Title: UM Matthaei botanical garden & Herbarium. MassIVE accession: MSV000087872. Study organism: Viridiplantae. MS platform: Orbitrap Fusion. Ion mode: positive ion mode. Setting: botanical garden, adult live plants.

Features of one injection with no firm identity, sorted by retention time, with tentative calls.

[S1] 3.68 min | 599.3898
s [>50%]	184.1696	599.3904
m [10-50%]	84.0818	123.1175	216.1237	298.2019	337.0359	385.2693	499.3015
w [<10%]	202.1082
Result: Tentative formulas, best first: C31H55N2O9+, score 0.59. Assuming C31H55N2O9+: fragments: 499.3015 C25H43N2O8+, 385.2693 C20H37N2O5+, 298.2019 C16H28NO4+, 216.1237 C10H18NO4+, 202.1082 C9H16NO4+, 184.1696 C11H22NO+, 123.1175 C9H15+, 84.0818 C5H10N+.

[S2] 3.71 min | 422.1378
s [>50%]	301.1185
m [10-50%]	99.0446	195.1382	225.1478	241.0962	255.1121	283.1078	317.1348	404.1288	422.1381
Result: Ion formula C19H24N3O6S+; adduct and structure open. This scan alone may not settle the call. Confidence 0.92.
Assigned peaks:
  99.0446 C5H7O2+
  195.1382 C12H19O2+
  225.1478 C13H21O3+
  255.1121 C15H15N2O2+
  283.1078 C16H15N2O3+
  301.1185 C16H17N2O4+
  404.1288 C19H22N3O5S+ (loss of H2O)
  422.1381 C19H24N3O6S+ precursor

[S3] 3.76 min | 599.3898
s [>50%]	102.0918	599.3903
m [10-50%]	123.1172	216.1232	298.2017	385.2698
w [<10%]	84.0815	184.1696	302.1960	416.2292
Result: Tentative formulas, best first: C31H55N2O9+, score 0.58. Assuming C31H55N2O9+: fragments: 416.2292 C20H34NO8+, 385.2698 C20H37N2O5+, 302.1960 C15H28NO5+, 298.2017 C16H28NO4+, 216.1232 C10H18NO4+, 184.1696 C11H22NO+, 123.1172 C9H15+, 102.0918 C5H12NO+, 84.0815 C5H10N+.

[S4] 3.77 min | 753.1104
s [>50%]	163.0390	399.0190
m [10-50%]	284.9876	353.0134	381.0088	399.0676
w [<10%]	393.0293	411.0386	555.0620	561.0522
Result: Tentative formulas, best first: C26H29N2O24+, score 0.17.

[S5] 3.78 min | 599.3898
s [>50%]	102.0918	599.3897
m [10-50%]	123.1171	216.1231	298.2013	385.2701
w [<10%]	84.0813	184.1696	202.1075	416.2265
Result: Tentative formulas, best first: C31H55N2O9+, score 0.58. Assuming C31H55N2O9+: peaks explained: 385.2701 C20H37N2O5+, 298.2013 C16H28NO4+, 216.1231 C10H18NO4+, 202.1075 C9H16NO4+, 184.1696 C11H22NO+, 123.1171 C9H15+, 102.0918 C5H12NO+, 84.0813 C5H10N+.

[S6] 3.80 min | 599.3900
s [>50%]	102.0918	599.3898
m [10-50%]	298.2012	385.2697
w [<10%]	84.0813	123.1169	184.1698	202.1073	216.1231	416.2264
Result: Tentative formulas, best first: C31H55N2O9+, score 0.67. Assuming C31H55N2O9+: peaks explained: 385.2697 C20H37N2O5+, 298.2012 C16H28NO4+, 216.1231 C10H18NO4+, 202.1073 C9H16NO4+, 184.1698 C11H22NO+, 123.1169 C9H15+, 102.0918 C5H12NO+, 84.0813 C5H10N+.

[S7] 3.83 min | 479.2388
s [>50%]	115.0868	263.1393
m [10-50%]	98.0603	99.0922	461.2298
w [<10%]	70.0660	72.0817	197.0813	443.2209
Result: C24H35N2O8+; most likely C24H34N2O8 as [M+H]+. No structure assigned. Confidence 0.81.
Assigned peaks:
  70.0660 C4H8N+
  72.0817 C4H10N+
  98.0603 C5H8NO+
  99.0922 C5H11N2+
  115.0868 C5H11N2O+
  197.0813 C10H13O4+
  263.1393 C14H19N2O3+
  461.2298 C24H33N2O7+ (loss of H2O)

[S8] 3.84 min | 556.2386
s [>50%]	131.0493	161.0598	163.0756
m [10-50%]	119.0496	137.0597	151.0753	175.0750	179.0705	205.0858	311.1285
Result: [M+NH4]+ of C26H34O12; a weak lead is COc1cc(C(OC2OC(CO)C(O)C(O)C2O)C(CO)Oc2ccc(C=CCO)cc2OC)ccc1O or something close to it. Confidence 0.53.
Assigned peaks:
  119.0496 C8H7O+
  131.0493 C9H7O+
  137.0597 C8H9O2+
  151.0753 C9H11O2+
  161.0598 C10H9O2+
  163.0756 C10H11O2+
  175.0750 C11H11O2+
  179.0705 C10H11O3+
  205.0858 C12H13O3+
Candidates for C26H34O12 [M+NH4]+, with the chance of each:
  0.30 Citrusin A, COc1cc(C=CCO)ccc1OC(CO)C(O)c1ccc(OC2OC(CO)C(O)C(O)C2O)c(OC)c1
  0.13 COc1ccc(C(OC2OC(CO)C(O)C(O)C2O)C(CO)Oc2ccc(C=CCO)cc2OC)cc1O
  0.11 COc1cc(C(OC2OC(CO)C(O)C(O)C2O)C(CO)Oc2ccc(C=CCO)cc2OC)ccc1O
  0.07 COc1cc(C(O)C(CO)Oc2ccc(C=CCOC3OC(CO)C(O)C(O)C3O)cc2OC)ccc1O
  0.07 COc1cc(C(O)C(COC2OC(CO)C(O)C(O)C2O)Oc2ccc(C=CCO)cc2OC)ccc1O
  0.32 none of these

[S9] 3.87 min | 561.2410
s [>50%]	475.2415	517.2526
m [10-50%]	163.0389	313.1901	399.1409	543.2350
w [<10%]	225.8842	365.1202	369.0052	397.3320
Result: Neutral losses: CO2 to 517.2526, C3H2O3 to 475.2415.

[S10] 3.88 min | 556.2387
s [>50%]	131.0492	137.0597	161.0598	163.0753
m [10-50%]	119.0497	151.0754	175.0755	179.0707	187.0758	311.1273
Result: [M+NH4]+ of C26H34O12; a weak lead is COc1cc(C(OC2OC(CO)C(O)C(O)C2O)C(CO)Oc2ccc(C=CCO)cc2OC)ccc1O or something close to it. Confidence 0.53.
Assigned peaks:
  119.0497 C8H7O+
  131.0492 C9H7O+
  137.0597 C8H9O2+
  151.0754 C9H11O2+
  161.0598 C10H9O2+
  163.0753 C10H11O2+
  175.0755 C11H11O2+
  179.0707 C10H11O3+
  187.0758 C12H11O2+
Candidates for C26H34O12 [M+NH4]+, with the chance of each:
  0.30 Citrusin A, COc1cc(C=CCO)ccc1OC(CO)C(O)c1ccc(OC2OC(CO)C(O)C(O)C2O)c(OC)c1
  0.13 COc1ccc(C(OC2OC(CO)C(O)C(O)C2O)C(CO)Oc2ccc(C=CCO)cc2OC)cc1O
  0.11 COc1cc(C(OC2OC(CO)C(O)C(O)C2O)C(CO)Oc2ccc(C=CCO)cc2OC)ccc1O
  0.07 COc1cc(C(O)C(CO)Oc2ccc(C=CCOC3OC(CO)C(O)C(O)C3O)cc2OC)ccc1O
  0.07 COc1cc(C(O)C(COC2OC(CO)C(O)C(O)C2O)Oc2ccc(C=CCO)cc2OC)ccc1O
  0.32 none of these

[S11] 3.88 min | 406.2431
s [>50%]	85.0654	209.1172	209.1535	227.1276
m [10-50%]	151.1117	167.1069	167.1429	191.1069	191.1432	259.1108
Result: C19H36NO8+; most likely C19H32O8 as [M+NH4]+. No structure assigned. Confidence 0.83.
Assigned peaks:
  85.0654 C5H9O+
  151.1117 C10H15O+
  167.1069 C10H15O2+
  167.1429 C11H19O+
  191.1069 C12H15O2+
  191.1432 C13H19O+
  209.1172 C12H17O3+
  209.1535 C13H21O2+
  227.1276 C12H19O4+

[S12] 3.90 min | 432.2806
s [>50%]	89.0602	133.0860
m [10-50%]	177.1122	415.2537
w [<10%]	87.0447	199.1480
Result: Likely Nonaethylene glycol, OCCOCCOCCOCCOCCOCCOCCOCCOCCO (C18H38O10, [M+NH4]+). Class: Organooxygen compounds. Confidence 0.88.
Assigned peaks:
  87.0447 C4H7O2+
  89.0602 C4H9O2+
  133.0860 C6H13O3+
  177.1122 C8H17O4+
  199.1480 C15H19+
  415.2537 C18H39O10+ (loss of NH3)
Candidates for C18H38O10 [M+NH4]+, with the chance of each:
  0.88 Nonaethylene glycol, OCCOCCOCCOCCOCCOCCOCCOCCOCCO
  0.12 none of these

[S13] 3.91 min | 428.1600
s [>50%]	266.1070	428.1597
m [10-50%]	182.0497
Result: C17H26N5O6S+; most likely C17H25N5O6S as [M+H]+. No structure assigned. Confidence 0.79.
Assigned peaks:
  182.0497 C6H8N5S+
  266.1070 C11H16N5OS+
  428.1597 C17H26N5O6S+ precursor
Candidates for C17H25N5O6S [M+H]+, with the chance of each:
  0.11 CSc1nc(NCC=C(C)COC2OC(CO)C(O)C(O)C2O)c2[nH]cnc2n1 (in silico)
  0.89 none of these

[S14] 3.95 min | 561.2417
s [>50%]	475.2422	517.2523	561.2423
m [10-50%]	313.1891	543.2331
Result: Neutral losses: H2O to 543.2331, CO2 to 517.2523, C3H2O3 to 475.2422. Tentative formulas, best first: C32H37N2O5S+, score 0.38.

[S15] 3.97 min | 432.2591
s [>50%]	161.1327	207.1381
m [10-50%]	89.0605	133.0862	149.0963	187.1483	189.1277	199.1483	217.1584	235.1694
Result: C21H38NO8+; most likely C21H34O8 as [M+NH4]+. No structure assigned. Confidence 0.81.
Assigned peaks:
  89.0605 C4H9O2+
  133.0862 C6H13O3+
  149.0963 C10H13O+
  161.1327 C12H17+
  187.1483 C14H19+
  189.1277 C13H17O+
  199.1483 C15H19+
  207.1381 C13H19O2+
  217.1584 C15H21O+
  235.1694 C15H23O2+

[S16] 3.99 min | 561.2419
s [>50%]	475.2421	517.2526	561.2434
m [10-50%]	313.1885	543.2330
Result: Best ion formula, uncertain: C28H37N2O10+. This scan alone may not settle the call.

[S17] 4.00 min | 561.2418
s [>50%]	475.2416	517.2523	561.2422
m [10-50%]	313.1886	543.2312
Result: Best ion formula, uncertain: C28H37N2O10+. This scan alone may not settle the call.

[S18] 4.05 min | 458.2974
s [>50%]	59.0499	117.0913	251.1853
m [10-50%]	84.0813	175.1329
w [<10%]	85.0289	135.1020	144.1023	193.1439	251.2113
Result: Ion formula C21H40N5O6+; adduct and structure open. This scan alone may not settle the call. Confidence 0.93.
Assigned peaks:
  59.0499 C3H7O+
  84.0813 C5H10N+
  85.0289 C4H5O2+
  117.0913 C6H13O2+
  135.1020 C6H15O3+
  144.1023 C7H14NO2+
  175.1329 C9H19O3+
  193.1439 C9H21O4+
  251.1853 C12H27O5+
  251.2113 C15H27N2O+

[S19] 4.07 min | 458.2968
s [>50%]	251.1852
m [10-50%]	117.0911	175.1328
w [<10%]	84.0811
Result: Ion formula C21H40N5O6+; adduct and structure open. This scan alone may not settle the call. Confidence 0.93.
Assigned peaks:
  84.0811 C5H10N+
  117.0911 C6H13O2+
  175.1328 C9H19O3+
  251.1852 C12H27O5+

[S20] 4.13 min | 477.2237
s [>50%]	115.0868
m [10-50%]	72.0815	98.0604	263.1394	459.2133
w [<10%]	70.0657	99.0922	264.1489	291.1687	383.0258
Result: C24H33N2O8+; most likely C24H32N2O8 as [M+H]+. No structure assigned. Confidence 0.89.
Assigned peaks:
  70.0657 C4H8N+
  72.0815 C4H10N+
  98.0604 C5H8NO+
  99.0922 C5H11N2+
  115.0868 C5H11N2O+
  263.1394 C14H19N2O3+
  459.2133 C24H31N2O7+ (loss of H2O)

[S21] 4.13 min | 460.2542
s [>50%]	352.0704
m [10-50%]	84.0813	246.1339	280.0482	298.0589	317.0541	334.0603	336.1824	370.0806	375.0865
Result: Best ion formula, uncertain: C22H38NO9+. This scan alone may not settle the call. Some main peaks are unassigned, so the spectrum may be mixed.

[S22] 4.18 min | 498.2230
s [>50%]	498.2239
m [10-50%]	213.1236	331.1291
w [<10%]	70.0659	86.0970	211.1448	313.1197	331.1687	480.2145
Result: C26H32N3O7+; most likely C26H31N3O7 as [M+H]+. No structure assigned. Confidence 0.85.
Assigned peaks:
  70.0659 C4H8N+
  86.0970 C5H12N+
  211.1448 C11H19N2O2+
  213.1236 C10H17N2O3+
  313.1197 C17H17N2O4+
  331.1291 C17H19N2O5+
  331.1687 C23H23O2+
  480.2145 C26H30N3O6+ (loss of H2O)
  498.2239 C26H32N3O7+ precursor
Candidates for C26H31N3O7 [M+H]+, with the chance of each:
  0.48 CCOC(=O)c1[nH]c(C)c(C(O)=C2C(=O)C(=O)N(CCN(C)C)C2c2ccc(C(=O)OC)cc2)c1C
  0.52 none of these

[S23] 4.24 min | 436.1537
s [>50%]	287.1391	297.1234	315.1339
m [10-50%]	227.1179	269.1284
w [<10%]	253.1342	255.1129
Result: Best ion formula, uncertain: C20H26N3O6S+. Confidence 0.66.
Assigned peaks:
  227.1179 C14H15N2O+
  253.1342 C16H17N2O+
  255.1129 C15H15N2O2+
  269.1284 C16H17N2O2+
  287.1391 C16H19N2O3+
  297.1234 C17H17N2O3+
  315.1339 C17H19N2O4+

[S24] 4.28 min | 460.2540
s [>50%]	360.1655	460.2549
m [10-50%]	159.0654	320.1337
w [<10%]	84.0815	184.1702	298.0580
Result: C22H38NO9+; most likely C22H37NO9 as [M+H]+. No structure assigned. Confidence 0.77.
Assigned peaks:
  84.0815 C5H10N+
  159.0654 C7H11O4+
  184.1702 C11H22NO+
  320.1337 C13H22NO8+
  360.1655 C16H26NO8+
  460.2549 C22H38NO9+ precursor
Candidates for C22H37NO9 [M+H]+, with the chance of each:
  0.18 COC(=O)CCC(=O)OCCOC(=O)CCC(=O)OCCN1C(C)(C)CC(O)CC1(C)C (in silico)
  0.82 none of these

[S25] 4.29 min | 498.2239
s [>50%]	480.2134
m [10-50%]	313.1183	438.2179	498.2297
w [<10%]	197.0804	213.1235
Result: Best ion formula, uncertain: C26H32N3O7+. Confidence 0.51.
Assigned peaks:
  197.0804 C10H13O4+
  213.1235 C10H17N2O3+
  313.1183 C17H17N2O4+
  480.2134 C26H30N3O6+ (loss of H2O)
  498.2297 C26H32N3O7+ precursor

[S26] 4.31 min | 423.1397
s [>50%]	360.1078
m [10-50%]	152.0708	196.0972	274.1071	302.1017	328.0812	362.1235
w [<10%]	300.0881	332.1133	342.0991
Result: Best ion formula, uncertain: C19H23N2O9+. Confidence 0.63.
Assigned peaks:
  152.0708 C8H10NO2+
  196.0972 C10H14NO3+
  274.1071 C15H16NO4+
  302.1017 C16H16NO5+
  328.0812 C17H14NO6+ (loss of C2H9NO3)
  332.1133 C17H18NO6+ (loss of C2H5NO3)
  360.1078 C18H18NO7+ (loss of CH5NO2)
  362.1235 C18H20NO7+ (loss of CH3NO2)

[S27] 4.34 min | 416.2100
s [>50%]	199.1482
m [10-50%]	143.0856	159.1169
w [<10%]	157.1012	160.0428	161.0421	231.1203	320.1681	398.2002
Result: Tentative formulas, best first: C20H34NO6S+, score 0.90. Assuming C20H34NO6S+: fragment formulas: 398.2002 C20H32NO5S+, 320.1681 C18H26NO2S+, 199.1482 C15H19+, 161.0421 C10H9S+, 160.0428 C6H10NO2S+, 159.1169 C12H15+, 157.1012 C12H13+, 143.0856 C11H11+.

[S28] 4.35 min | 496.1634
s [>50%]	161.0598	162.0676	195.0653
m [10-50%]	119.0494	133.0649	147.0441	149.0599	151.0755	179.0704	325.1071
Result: Tentative formulas, best first: C23H30NO9S+, score 0.77. Assuming C23H30NO9S+: fragment formulas: 325.1071 C19H17O5+, 195.0653 C10H11O4+, 179.0704 C10H11O3+, 161.0598 C10H9O2+, 151.0755 C9H11O2+, 149.0599 C9H9O2+, 147.0441 C9H7O2+, 133.0649 C9H9O+, 119.0494 C8H7O+.

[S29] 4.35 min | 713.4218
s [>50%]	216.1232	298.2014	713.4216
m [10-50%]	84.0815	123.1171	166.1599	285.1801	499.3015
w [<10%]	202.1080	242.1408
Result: Best ion formula, uncertain: C36H61N2O12+. Confidence 0.67.
Assigned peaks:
  84.0815 C5H10N+
  123.1171 C9H15+
  166.1599 C11H20N+
  202.1080 C9H16NO4+
  216.1232 C10H18NO4+
  285.1801 C14H25N2O4+
  298.2014 C16H28NO4+
  499.3015 C25H43N2O8+
  713.4216 C36H61N2O12+ precursor

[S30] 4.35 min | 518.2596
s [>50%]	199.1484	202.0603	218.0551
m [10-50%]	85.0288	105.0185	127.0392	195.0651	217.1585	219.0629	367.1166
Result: Ion formula C24H40NO11+; adduct and structure open. This scan alone may not settle the call.
